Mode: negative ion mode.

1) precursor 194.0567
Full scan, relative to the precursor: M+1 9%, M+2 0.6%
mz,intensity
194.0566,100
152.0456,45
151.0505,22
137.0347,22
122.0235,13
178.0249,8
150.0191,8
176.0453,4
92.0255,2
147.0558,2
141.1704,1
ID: Tentatively N'-(4-nitrophenyl)acetohydrazide, CC(=O)NNc1ccc([N+](=O)[O-])cc1 or a related isomer (C8H9N3O3, [M-H]-). It comes off at 5.8 min.
Candidates for C8H9N3O3 [M-H]-, with the chance of each: N'-(4-nitrophenyl)acetohydrazide, CC(=O)NNc1ccc([N+](=O)[O-])cc1, p=33% | other, p=67%
Peaks: 92.0255 C4H2N3- | 122.0235 C6H4NO2- | 137.0347 C6H5N2O2- | 150.0191 C7H4NO3- | 151.0505 C7H7N2O2- | 152.0456 C6H6N3O2- | 176.0453 C8H6N3O2- | 178.0249 C7H4N3O3- | 194.0566 C8H8N3O3- precursor

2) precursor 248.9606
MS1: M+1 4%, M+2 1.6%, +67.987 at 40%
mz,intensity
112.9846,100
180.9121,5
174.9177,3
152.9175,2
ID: Reads as inorganic or metal-containing ion. This scan alone may not settle the call. It comes off at 6.3 min.

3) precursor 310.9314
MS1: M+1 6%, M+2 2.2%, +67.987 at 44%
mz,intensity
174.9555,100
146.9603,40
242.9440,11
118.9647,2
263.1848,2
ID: Reads as inorganic or metal-containing ion. It comes off at 6.0 min.

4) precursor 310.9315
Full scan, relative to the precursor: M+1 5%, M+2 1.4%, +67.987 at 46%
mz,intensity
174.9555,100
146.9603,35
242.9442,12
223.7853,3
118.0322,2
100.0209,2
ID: Reads as inorganic or metal-containing ion. It comes off at 6.8 min.

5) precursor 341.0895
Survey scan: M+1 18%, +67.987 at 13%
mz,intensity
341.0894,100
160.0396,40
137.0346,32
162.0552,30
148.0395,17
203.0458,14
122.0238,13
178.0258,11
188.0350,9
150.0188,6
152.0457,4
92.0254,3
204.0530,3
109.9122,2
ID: Best ion formula, uncertain: C16H13N4O5-. It comes off at 7.2 min.
Peaks: 92.0254 C4H2N3- | 122.0238 C6H4NO2- | 137.0346 C6H5N2O2- | 148.0395 C8H6NO2- | 150.0188 C7H4NO3- | 152.0457 C6H6N3O2- | 160.0396 C9H6NO2- | 162.0552 C9H8NO2- | 178.0258 C7H4N3O3- | 188.0350 C10H6NO3- | 203.0458 C10H7N2O3- | 341.0894 C16H13N4O5- precursor

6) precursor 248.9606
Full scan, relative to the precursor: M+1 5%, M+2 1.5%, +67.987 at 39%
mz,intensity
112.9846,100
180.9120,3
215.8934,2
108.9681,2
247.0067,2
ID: Reads as inorganic or metal-containing ion. It comes off at 7.6 min.

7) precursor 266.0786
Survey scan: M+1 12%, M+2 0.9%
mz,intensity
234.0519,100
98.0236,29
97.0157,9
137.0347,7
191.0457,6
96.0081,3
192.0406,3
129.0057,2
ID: Tentative formulas, best first: C11H12N3O5- (63% of fragment height). Neutral losses: CH4O to 234.0519. It comes off at 7.3 min.

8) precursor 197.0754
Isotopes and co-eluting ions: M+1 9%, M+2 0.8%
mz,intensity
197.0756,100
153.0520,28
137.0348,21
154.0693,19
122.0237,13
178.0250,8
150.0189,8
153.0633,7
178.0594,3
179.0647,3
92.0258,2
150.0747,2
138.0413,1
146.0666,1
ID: Neutral losses: HNCO to 154.0693. It comes off at 5.8 min.

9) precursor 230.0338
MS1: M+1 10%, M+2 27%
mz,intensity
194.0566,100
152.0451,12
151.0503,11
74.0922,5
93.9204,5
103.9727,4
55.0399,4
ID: Tentatively N'-(4-nitrophenyl)acetohydrazide, CC(=O)NNc1ccc([N+](=O)[O-])cc1 (C8H9N3O3, [M+Cl]-). Class: Benzene and substituted derivatives. It comes off at 5.7 min.
Candidates for C8H9N3O3 [M+Cl]-, with the chance of each: N'-(4-nitrophenyl)acetohydrazide, CC(=O)NNc1ccc([N+](=O)[O-])cc1, p=54% | other, p=46%
Peaks: 151.0503 C7H7N2O2- | 152.0451 C6H6N3O2- | 194.0566 C8H8N3O3-

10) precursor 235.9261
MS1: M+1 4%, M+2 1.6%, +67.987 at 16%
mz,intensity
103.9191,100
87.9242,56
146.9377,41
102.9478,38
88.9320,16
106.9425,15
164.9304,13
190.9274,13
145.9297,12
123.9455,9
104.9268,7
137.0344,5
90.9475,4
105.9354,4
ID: Reads as inorganic or metal-containing ion. It comes off at 6.8 min.

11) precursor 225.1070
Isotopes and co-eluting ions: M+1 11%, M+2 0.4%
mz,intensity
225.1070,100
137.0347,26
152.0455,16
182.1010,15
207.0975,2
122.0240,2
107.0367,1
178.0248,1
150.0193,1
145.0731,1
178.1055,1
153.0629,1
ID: Neutral losses: HNCO to 182.1010. It comes off at 8.2 min.

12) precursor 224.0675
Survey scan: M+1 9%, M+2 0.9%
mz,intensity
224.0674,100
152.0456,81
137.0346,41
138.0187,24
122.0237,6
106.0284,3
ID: Likely 2-hydroxy-N'-(4-nitrophenyl)propanehydrazide, CC(O)C(=O)NNc1ccc([N+](=O)[O-])cc1 (C9H11N3O4, [M-H]-). It comes off at 5.5 min.
Candidates for C9H11N3O4 [M-H]-, with the chance of each: 2-hydroxy-N'-(4-nitrophenyl)propanehydrazide, CC(O)C(=O)NNc1ccc([N+](=O)[O-])cc1, p=72% | other, p=28%
Peaks: 122.0237 C6H4NO2- (*c1ccc([N+](=O)[O-])cc1) | 137.0346 C6H5N2O2- (*Nc1ccc([N+](=O)[O-])cc1) | 138.0187 C6H4NO3- | 152.0456 C6H6N3O2- (*NNc1ccc([N+](=O)[O-])cc1) | 224.0674 C9H10N3O4- precursor

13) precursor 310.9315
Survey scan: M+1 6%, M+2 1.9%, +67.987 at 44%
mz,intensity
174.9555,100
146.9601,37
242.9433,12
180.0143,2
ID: Reads as inorganic or metal-containing ion. It comes off at 6.4 min.

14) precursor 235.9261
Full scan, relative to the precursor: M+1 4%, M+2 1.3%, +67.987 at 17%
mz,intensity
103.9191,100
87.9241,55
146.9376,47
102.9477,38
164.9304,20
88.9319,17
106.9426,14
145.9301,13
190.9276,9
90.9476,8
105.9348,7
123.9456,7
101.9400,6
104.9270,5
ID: Reads as inorganic or metal-containing ion. It comes off at 6.3 min.

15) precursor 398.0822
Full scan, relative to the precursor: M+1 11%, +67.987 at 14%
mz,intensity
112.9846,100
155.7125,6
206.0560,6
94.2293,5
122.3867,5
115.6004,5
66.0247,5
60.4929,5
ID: Best ion formula, uncertain: C13H17N3NaO10-. Another ion of the same compound would help confirm this. It comes off at 5.8 min.
Peaks: 112.9846 C2H2NaO4- | 206.0560 C9H8N3O3-

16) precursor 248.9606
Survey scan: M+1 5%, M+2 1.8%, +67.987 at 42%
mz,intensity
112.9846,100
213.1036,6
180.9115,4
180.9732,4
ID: Reads as inorganic or metal-containing ion. This scan alone may not settle the call. It comes off at 7.0 min.

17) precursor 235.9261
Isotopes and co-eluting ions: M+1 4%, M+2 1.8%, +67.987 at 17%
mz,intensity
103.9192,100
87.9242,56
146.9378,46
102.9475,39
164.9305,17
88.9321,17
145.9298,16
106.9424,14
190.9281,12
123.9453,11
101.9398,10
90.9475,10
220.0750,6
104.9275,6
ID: Reads as inorganic or metal-containing ion. It comes off at 5.6 min.

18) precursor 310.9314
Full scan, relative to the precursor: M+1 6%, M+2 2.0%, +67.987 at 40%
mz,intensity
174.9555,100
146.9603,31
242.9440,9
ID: Reads as inorganic or metal-containing ion. It comes off at 6.2 min.

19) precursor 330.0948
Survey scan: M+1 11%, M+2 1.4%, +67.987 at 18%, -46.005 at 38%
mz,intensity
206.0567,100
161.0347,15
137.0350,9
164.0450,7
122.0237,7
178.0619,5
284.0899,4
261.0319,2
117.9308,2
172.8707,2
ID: Best ion formula, uncertain: C12H16N3O8-. This scan alone may not settle the call. It comes off at 5.7 min.
Peaks: 122.0237 C6H4NO2- | 137.0350 C6H5N2O2- | 161.0347 C8H5N2O2- | 164.0450 C7H6N3O2- | 178.0619 C8H8N3O2- | 206.0567 C9H8N3O3-

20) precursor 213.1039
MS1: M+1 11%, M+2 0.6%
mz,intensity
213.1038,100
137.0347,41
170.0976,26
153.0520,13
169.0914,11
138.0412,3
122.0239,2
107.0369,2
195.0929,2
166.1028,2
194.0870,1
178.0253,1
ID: Neutral losses: HNCO to 170.0976. It comes off at 6.8 min.

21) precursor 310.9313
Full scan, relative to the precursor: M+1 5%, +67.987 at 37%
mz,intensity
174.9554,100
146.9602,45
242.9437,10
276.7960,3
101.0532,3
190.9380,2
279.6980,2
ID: Reads as inorganic or metal-containing ion. It comes off at 8.1 min.

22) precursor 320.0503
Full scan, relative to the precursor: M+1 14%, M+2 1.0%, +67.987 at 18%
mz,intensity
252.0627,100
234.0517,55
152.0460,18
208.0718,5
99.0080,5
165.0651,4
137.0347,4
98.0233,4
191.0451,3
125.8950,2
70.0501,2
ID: C11H11N3NaO7-; most likely C10H11N3O5 as [M-H+HCOONa]-. No structure assigned. Another ion of the same compound would help confirm this. It comes off at 5.6 min.
Peaks: 99.0080 C4H3O3- | 152.0460 C6H6N3O2- | 208.0718 C9H10N3O3- | 234.0517 C10H8N3O4- | 252.0627 C10H10N3O5-

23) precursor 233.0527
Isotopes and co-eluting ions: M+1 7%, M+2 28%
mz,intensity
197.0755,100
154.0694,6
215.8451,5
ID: Best ion formula, uncertain: C9H14ClN2OS-. This scan alone may not settle the call. It comes off at 5.7 min.
Peaks: 154.0694 C8H12NS- | 197.0755 C9H13N2OS-

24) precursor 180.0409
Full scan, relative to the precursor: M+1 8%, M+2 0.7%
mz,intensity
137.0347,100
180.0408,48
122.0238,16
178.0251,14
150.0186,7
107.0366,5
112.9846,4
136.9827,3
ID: C7H6N3O3-; most likely C7H7N3O3 as [M-H]-. No structure assigned. It comes off at 5.6 min.
Candidates for C7H7N3O3 [M-H]-, with the chance of each: N-(4-nitroanilino)formamide, O=CNNc1ccc([N+](=O)[O-])cc1, p=23% | 2-hydrazinyl-5-nitrobenzaldehyde, NNc1ccc([N+](=O)[O-])cc1C=O, p=5% | other, p=72%
Peaks: 122.0238 C6H4NO2- | 137.0347 C6H5N2O2- | 180.0408 C7H6N3O3- precursor

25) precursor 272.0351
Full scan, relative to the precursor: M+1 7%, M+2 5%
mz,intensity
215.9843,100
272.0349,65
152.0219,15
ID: Tentative formulas, best first: C9H10N3O5S- (68% of fragment height). It comes off at 7.4 min.

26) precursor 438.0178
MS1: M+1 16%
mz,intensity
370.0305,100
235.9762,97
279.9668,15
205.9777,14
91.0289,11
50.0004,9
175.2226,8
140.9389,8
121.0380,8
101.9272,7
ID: Reads as inorganic or metal-containing ion. It comes off at 8.1 min.

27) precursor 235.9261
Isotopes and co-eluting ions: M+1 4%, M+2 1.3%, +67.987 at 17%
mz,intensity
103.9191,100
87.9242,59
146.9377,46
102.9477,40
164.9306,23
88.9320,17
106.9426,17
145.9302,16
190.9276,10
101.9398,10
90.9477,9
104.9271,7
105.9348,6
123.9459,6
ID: Reads as inorganic or metal-containing ion. It comes off at 7.2 min.

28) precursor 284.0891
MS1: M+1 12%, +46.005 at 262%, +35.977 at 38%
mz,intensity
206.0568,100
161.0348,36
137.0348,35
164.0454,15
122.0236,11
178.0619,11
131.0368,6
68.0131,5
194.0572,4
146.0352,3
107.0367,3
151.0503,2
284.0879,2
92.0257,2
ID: Best ion formula, uncertain: C11H14N3O6-. Another ion of the same compound would help confirm this. It comes off at 5.8 min.
Peaks: 68.0131 C3H2NO- | 122.0236 C6H4NO2- | 137.0348 C6H5N2O2- | 161.0348 C8H5N2O2- | 164.0454 C7H6N3O2- | 178.0619 C8H8N3O2- | 206.0568 C9H8N3O3- | 284.0879 C11H14N3O6- precursor

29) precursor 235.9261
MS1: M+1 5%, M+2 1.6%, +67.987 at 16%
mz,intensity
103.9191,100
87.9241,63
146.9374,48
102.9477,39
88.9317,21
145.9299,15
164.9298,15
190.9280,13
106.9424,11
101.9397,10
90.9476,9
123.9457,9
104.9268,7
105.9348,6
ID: Reads as inorganic or metal-containing ion. It comes off at 7.9 min.

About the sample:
Organism: Homo sapiens
MS platform: Thermo Q Exactive HF hybrid Orbitrap
Preparation in this study: Stool homogenized in methanol with deuterated SCFA internal standards, derivatized, reversed-phase C18 (BEH, 1.7 um) LC, Q Exactive HF negative mode targeted PRM, quantified against a null-matrix standard curve.
Clinical group: no peanut allergy
Time: mid-childhood
Method: reversed phase C18, negative mode, targeted PRM, derivatized SCFA
Material: stool
Run details: chromatography: Reversed phase; Acquity BEH C18 (150 x 2mm, 1.7um)
Dataset: Stool short chain fatty acid (SCFA) levels in peanut allergy
